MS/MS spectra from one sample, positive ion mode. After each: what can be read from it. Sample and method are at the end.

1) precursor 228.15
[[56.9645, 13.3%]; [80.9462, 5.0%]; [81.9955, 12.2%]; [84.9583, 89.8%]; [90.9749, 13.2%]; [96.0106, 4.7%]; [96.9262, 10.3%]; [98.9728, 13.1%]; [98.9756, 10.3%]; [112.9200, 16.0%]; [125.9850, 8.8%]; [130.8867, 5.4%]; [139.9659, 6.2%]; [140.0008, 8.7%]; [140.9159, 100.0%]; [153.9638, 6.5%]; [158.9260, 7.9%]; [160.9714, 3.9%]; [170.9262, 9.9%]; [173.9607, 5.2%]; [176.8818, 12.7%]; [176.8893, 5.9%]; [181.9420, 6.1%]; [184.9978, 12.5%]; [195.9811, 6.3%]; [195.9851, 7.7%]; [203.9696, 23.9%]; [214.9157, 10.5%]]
Reads as inorganic or metal-containing ion. Confidence 0.80. Observed at 118 s.

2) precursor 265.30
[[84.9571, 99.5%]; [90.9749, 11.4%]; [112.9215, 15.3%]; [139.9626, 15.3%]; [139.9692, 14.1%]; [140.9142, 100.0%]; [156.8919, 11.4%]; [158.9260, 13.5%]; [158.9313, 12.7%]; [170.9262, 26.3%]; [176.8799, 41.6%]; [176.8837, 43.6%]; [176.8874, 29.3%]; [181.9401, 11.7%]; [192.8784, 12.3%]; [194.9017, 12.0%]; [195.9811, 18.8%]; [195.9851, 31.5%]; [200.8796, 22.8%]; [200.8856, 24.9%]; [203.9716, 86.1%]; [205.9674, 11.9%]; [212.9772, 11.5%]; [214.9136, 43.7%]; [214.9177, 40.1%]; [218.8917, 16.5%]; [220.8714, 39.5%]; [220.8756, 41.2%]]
Reads as inorganic or metal-containing ion. Confidence 0.80. Observed at 119 s.

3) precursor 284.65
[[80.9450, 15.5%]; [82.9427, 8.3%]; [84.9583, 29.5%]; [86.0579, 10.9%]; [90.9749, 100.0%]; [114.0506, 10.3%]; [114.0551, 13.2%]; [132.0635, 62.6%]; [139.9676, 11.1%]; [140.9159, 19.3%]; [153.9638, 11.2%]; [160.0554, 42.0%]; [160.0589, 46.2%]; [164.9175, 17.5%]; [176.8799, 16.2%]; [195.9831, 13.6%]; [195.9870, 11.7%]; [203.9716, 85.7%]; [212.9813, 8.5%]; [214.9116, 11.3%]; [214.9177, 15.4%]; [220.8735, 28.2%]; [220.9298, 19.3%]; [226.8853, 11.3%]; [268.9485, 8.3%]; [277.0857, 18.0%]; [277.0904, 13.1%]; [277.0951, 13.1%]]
Reads as inorganic or metal-containing ion. Confidence 0.80. Observed at 119 s.

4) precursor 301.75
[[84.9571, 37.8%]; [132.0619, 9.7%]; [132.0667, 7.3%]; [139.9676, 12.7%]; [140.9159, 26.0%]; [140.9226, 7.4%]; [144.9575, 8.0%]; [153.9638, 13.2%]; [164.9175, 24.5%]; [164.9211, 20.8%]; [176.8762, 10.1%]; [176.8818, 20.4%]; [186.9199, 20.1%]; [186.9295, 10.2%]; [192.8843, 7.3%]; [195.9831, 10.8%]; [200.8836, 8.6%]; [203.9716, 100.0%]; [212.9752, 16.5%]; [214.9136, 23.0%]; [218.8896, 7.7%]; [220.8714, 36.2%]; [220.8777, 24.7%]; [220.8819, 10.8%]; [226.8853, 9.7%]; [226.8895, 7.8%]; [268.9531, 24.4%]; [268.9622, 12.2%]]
Reads as inorganic or metal-containing ion. Confidence 0.80. Observed at 119 s.

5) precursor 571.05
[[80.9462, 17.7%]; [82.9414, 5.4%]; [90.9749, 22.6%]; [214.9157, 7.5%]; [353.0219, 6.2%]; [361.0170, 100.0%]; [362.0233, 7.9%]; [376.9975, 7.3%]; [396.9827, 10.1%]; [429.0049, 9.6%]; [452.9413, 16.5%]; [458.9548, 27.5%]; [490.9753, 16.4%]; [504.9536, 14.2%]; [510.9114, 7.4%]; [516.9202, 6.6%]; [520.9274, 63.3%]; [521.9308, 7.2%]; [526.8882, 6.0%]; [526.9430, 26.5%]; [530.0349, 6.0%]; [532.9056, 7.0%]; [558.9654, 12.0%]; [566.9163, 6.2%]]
Reads as inorganic or metal-containing ion. Confidence 0.80. Observed at 119 s.

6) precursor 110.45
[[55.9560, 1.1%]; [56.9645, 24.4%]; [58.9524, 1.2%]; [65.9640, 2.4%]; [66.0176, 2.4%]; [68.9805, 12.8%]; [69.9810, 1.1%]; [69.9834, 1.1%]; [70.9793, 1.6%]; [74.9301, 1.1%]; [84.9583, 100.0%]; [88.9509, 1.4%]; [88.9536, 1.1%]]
Reads as inorganic or metal-containing ion. Confidence 0.80. Observed at 119 s.

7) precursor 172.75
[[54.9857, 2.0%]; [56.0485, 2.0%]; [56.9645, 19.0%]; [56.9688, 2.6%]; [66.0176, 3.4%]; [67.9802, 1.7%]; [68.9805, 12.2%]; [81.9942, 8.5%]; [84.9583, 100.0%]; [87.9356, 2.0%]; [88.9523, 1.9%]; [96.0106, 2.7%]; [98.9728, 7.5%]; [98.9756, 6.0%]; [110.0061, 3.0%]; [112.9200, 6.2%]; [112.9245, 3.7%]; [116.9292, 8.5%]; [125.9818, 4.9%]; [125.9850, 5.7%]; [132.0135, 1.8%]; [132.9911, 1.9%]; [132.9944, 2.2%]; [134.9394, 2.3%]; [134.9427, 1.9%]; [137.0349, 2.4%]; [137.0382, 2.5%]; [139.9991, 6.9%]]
Reads as inorganic or metal-containing ion. Confidence 0.80. Observed at 119 s.

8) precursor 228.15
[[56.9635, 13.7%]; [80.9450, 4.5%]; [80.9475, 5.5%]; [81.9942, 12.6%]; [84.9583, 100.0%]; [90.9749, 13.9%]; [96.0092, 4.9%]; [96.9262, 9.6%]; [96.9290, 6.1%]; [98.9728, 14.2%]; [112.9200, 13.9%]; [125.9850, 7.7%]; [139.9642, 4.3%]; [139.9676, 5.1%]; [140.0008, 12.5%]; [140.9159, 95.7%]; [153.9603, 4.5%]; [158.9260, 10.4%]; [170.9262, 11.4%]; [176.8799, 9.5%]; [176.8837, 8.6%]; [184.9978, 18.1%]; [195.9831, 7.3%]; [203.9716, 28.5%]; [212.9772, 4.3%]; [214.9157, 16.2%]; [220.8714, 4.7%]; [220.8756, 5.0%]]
Reads as inorganic or metal-containing ion. Confidence 0.80. Observed at 119 s.

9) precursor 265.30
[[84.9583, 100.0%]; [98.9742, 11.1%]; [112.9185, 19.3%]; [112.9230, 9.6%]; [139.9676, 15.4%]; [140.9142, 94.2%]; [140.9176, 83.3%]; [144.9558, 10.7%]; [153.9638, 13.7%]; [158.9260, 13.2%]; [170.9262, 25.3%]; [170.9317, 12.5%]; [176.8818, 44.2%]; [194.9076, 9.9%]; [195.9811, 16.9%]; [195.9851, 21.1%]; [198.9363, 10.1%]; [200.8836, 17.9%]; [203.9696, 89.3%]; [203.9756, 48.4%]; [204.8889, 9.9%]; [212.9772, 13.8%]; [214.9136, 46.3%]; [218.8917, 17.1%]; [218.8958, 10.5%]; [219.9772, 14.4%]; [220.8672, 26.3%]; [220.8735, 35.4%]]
Reads as inorganic or metal-containing ion. Confidence 0.80. Observed at 119 s.

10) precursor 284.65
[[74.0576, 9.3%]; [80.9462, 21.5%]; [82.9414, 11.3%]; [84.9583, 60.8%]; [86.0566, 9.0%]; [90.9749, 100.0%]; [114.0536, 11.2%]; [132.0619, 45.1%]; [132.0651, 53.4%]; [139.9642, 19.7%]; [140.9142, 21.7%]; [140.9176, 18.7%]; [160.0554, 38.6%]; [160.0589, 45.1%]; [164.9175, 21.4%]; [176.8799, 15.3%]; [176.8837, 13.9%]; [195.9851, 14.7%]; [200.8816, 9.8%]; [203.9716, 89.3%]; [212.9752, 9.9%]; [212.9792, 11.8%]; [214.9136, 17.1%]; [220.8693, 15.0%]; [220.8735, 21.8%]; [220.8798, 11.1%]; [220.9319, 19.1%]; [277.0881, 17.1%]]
Reads as inorganic or metal-containing ion. Confidence 0.80. Observed at 119 s.

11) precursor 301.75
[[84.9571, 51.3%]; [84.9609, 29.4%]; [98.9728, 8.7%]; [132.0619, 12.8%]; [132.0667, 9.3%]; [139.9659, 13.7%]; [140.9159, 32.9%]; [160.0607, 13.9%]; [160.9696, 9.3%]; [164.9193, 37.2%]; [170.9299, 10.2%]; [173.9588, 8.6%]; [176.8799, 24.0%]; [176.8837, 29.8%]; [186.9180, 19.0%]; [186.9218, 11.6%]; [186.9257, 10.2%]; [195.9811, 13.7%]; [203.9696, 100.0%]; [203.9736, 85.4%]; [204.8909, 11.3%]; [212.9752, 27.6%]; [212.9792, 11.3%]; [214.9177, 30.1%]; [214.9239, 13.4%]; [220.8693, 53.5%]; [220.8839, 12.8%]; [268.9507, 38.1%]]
Reads as inorganic or metal-containing ion. Confidence 0.80. Observed at 119 s.

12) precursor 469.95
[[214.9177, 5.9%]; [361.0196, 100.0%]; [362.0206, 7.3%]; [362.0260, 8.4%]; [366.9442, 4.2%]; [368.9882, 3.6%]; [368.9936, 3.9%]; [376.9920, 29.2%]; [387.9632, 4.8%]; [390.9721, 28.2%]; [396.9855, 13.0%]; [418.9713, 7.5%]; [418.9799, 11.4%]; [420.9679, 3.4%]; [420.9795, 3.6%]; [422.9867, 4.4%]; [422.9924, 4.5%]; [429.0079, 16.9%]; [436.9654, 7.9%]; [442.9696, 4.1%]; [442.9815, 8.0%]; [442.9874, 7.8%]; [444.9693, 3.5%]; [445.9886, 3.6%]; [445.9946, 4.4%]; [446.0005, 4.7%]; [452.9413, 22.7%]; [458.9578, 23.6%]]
Reads as inorganic or metal-containing ion. This scan alone may not settle the call. Confidence 0.78. Observed at 119 s.

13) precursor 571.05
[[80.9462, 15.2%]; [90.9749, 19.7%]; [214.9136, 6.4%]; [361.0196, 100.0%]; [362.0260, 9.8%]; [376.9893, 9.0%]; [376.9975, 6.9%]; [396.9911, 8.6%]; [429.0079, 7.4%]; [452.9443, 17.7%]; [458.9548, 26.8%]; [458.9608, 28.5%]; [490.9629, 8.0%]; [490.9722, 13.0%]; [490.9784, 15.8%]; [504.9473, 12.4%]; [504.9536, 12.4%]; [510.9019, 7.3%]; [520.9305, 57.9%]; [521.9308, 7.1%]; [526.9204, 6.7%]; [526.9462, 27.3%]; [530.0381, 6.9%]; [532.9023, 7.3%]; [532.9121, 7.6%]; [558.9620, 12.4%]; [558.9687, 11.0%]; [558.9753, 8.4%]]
Reads as inorganic or metal-containing ion. Confidence 0.80. Observed at 120 s.

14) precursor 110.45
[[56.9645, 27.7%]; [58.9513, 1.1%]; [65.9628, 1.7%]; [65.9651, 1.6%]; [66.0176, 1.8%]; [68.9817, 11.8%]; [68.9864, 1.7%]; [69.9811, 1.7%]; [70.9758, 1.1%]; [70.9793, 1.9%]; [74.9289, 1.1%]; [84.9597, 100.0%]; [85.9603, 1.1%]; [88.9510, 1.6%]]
Reads as inorganic or metal-containing ion. Confidence 0.80. Observed at 120 s.

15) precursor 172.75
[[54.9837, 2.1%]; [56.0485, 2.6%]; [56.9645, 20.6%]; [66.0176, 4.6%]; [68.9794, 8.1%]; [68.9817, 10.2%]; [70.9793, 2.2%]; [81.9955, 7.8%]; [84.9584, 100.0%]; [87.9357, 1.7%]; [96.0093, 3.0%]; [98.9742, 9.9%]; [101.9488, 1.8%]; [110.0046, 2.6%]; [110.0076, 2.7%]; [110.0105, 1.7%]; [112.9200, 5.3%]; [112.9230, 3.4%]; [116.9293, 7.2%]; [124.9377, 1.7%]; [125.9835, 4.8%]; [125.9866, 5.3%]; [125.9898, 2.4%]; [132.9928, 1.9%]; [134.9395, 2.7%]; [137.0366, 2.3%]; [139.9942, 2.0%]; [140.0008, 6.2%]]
Reads as inorganic or metal-containing ion. Confidence 0.80. Observed at 120 s.

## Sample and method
Organism listed for the study: Water
Sample: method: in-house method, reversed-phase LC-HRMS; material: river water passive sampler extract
Tags: Network
